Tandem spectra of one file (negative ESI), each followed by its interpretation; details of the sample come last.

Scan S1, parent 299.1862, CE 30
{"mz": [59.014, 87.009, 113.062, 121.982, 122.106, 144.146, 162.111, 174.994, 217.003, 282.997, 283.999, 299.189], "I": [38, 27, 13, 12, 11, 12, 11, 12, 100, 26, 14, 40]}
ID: Ion formula C16H27O5-; adduct and structure open. This ion alone may not settle the call. The spectrum may be mixed. RT 1.3 min.

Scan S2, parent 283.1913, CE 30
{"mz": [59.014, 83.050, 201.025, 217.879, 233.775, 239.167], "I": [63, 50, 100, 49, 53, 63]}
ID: Tentative composition C16H27O4-. This scan alone may not settle the call. The spectrum may be mixed. RT 1.3 min.

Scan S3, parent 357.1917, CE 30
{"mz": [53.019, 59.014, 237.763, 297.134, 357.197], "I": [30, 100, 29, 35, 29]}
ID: Tentative composition C18H29O7-. The spectrum may be mixed. RT 1.3 min.
Fragment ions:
59.014 = C2H3O2-
297.134 = C15H21O6- (C3H8O lost)

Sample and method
Sample origin: Caenorhabditis elegans
Instrument: Thermo Orbitrap ID-X Tribrid
This injection: material: whole worms (day 1 adults); method: negative mode lipidomics, C18; genotype: wild type; time: day 1 adult; medium: NGM plates with OP50, 51 mM NaCl; chromatography: Reversed phase; Thermo Accucore Vanquish C18+ UHPLC (100 x 2.1mm, 1.5um)
Project: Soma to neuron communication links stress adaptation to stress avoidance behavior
